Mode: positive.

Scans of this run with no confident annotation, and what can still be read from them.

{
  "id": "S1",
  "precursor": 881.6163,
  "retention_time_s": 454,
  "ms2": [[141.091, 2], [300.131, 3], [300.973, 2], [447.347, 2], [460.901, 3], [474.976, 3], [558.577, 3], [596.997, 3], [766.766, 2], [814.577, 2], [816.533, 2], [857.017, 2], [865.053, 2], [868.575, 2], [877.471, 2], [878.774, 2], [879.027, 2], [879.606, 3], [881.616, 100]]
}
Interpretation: Tentative composition C44H90NaO15+. Another ion of the same compound would help confirm this.

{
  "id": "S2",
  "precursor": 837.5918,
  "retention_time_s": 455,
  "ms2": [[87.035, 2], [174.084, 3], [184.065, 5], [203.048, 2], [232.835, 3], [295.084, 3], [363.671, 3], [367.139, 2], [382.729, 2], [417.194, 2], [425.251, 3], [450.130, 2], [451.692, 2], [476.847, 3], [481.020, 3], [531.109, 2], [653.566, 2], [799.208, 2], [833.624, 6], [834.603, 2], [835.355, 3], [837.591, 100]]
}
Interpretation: Tentative composition C42H86NaO14+. Another ion of the same compound would help confirm this.

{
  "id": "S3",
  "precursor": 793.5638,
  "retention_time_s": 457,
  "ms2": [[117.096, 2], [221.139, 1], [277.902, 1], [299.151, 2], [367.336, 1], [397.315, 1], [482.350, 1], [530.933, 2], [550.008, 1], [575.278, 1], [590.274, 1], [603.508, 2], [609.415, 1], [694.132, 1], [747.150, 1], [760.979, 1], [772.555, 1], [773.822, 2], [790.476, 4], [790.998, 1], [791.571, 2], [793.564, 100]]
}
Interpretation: Tentative composition C40H82NaO13+. Another ion of the same compound would help confirm this.

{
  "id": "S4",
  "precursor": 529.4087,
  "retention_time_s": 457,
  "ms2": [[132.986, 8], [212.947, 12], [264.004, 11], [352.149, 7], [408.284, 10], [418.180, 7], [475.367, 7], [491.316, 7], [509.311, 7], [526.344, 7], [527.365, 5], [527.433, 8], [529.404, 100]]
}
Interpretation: Tentative composition C28H58NaO7+. Another ion of the same compound would help confirm this.

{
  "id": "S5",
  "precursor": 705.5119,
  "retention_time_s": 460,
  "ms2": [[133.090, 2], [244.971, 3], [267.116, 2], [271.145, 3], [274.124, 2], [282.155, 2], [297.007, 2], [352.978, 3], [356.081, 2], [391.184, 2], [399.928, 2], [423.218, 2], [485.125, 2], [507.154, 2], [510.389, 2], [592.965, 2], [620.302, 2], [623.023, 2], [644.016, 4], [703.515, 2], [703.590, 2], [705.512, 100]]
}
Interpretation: Tentative composition C36H74NaO11+. Another ion of the same compound would help confirm this.

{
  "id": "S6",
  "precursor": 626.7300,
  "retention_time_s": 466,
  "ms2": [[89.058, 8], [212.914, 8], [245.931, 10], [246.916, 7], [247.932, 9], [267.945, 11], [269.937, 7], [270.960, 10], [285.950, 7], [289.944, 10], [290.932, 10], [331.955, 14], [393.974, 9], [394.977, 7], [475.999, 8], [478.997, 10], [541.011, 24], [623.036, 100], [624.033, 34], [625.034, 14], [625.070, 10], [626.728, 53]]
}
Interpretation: Reads as inorganic or metal-containing ion. (p = 0.65)

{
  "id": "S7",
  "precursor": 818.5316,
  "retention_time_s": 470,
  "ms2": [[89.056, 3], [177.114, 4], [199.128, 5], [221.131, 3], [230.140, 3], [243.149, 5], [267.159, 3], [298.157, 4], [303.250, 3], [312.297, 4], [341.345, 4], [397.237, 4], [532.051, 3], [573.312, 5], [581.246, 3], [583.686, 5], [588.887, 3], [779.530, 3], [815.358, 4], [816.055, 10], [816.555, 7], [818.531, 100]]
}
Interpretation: Tentative composition C46H77NO9P+. A better scan would help confirm this.

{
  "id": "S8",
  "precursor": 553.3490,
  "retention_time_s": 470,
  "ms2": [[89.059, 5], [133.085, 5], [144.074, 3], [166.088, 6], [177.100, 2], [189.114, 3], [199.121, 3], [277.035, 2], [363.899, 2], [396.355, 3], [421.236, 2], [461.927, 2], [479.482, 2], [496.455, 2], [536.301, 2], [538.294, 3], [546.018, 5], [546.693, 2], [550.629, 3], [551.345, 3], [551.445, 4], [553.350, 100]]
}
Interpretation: Tentative composition C32H50NaO6+. A better scan would help confirm this.

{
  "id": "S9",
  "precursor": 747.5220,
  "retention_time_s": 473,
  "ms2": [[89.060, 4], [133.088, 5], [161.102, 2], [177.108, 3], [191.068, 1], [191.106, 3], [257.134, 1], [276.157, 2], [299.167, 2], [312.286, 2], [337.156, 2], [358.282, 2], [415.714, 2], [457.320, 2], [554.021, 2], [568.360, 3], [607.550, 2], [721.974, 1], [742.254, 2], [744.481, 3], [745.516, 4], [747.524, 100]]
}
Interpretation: Tentative composition C38H76NaO12+. A better scan would help confirm this.

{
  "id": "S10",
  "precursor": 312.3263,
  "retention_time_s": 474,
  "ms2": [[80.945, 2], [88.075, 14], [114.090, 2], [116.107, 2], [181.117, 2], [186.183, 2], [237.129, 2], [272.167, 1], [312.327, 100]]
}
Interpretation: Tentative composition C20H42NO+. A better scan would help confirm this. (p = 0.82).
Peaks: 88.075 = C4H10NO+; 114.090 = C6H12NO+; 116.107 = C6H14NO+; 312.327 = C20H42NO+ (precursor)

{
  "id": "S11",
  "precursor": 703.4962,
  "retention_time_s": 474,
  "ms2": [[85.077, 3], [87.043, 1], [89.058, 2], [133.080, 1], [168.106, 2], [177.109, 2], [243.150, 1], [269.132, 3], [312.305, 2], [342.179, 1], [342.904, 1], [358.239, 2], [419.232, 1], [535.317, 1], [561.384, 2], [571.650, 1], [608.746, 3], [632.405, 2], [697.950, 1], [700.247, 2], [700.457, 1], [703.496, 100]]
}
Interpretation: Tentative composition C36H72NaO11+. A better scan would help confirm this.

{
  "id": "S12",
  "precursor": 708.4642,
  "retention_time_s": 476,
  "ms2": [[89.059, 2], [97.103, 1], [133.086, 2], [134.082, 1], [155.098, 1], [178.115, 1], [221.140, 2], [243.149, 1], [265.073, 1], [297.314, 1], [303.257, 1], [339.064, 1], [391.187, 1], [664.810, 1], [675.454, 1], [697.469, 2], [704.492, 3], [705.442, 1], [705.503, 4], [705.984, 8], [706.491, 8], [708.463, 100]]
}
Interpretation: By mass alone: 133.086 C6H13O3+, 89.059 C4H9O2+.

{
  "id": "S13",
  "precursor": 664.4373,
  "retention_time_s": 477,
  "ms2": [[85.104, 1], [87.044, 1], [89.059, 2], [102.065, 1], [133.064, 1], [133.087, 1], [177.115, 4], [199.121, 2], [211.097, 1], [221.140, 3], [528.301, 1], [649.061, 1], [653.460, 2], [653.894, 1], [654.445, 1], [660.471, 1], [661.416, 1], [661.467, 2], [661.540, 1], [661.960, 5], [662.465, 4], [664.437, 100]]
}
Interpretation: By mass alone: 87.044 C4H7O2+.

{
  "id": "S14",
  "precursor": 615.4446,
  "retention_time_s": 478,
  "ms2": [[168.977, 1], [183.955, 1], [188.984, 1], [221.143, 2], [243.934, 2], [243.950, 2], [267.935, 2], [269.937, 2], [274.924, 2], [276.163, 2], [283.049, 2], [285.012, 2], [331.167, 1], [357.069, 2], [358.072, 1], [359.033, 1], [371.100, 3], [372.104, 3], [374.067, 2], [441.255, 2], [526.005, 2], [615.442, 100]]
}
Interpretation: Tentative composition C32H64NaO9+. Another ion of the same compound would help confirm this.

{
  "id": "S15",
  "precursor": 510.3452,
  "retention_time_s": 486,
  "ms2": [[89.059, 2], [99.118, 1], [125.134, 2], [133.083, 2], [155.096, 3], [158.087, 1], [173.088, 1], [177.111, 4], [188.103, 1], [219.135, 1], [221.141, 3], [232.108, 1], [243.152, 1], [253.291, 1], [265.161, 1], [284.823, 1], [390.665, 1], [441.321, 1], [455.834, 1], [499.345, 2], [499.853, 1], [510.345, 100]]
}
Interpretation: Tentative composition C25H54NO5P2+. A better scan would help confirm this.

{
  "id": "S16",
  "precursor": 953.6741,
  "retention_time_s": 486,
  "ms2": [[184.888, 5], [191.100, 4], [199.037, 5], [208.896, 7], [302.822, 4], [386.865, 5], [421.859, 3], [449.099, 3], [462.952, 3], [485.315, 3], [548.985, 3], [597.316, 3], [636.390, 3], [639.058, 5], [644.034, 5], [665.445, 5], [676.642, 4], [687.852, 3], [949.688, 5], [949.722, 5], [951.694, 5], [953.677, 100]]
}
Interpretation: Tentative composition C48H98NaO16+. Another ion of the same compound would help confirm this.

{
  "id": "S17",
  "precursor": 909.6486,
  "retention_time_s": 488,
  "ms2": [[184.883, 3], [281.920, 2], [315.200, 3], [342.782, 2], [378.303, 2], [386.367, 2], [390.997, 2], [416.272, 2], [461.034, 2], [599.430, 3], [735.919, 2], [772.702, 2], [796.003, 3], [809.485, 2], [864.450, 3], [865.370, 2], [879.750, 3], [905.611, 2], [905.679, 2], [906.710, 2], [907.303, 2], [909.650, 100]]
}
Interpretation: Tentative composition C46H94NaO15+. Another ion of the same compound would help confirm this.

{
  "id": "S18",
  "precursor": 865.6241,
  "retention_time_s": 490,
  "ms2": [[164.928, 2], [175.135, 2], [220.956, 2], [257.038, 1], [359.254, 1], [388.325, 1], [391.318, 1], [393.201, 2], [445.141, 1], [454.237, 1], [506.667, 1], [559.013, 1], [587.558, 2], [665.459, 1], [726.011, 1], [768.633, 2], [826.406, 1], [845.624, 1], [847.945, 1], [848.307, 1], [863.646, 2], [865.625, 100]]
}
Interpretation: Tentative composition C44H90NaO14+. Another ion of the same compound would help confirm this.

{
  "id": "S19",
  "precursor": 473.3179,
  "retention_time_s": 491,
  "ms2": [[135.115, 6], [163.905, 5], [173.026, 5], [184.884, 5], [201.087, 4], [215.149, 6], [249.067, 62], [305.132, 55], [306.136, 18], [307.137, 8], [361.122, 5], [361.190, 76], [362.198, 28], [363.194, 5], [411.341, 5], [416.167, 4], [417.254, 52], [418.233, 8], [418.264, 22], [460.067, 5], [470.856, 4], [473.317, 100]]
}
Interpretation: Tentative composition C31H41N2O2+. A better scan would help confirm this.

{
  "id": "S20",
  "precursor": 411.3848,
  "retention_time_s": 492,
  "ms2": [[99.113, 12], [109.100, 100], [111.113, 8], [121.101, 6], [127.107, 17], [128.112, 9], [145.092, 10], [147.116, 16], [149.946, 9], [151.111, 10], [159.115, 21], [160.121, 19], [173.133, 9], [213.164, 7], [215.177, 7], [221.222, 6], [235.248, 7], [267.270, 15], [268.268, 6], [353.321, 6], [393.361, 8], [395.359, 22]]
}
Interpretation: Ion formula C26H51O3+; adduct and structure open. A better scan would help confirm this. Some main peaks are unassigned, so the spectrum may be mixed.

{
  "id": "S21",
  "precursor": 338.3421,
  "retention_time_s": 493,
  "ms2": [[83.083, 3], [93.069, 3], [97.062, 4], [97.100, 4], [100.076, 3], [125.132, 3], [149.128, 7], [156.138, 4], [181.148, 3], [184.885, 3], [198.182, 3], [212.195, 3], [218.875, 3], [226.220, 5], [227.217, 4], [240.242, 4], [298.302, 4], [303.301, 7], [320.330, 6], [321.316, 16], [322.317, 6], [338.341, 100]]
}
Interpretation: Ion C22H44NO+, likely [M+H]+ of C22H43NO; structure open.

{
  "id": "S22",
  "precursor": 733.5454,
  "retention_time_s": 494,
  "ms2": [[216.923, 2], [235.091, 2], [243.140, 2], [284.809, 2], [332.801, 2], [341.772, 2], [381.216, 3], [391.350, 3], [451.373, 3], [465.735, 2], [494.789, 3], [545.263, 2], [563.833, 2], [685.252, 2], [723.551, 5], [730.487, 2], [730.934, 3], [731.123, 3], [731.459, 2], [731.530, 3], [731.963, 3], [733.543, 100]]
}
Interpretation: Tentative composition C38H78NaO11+. Another ion of the same compound would help confirm this.
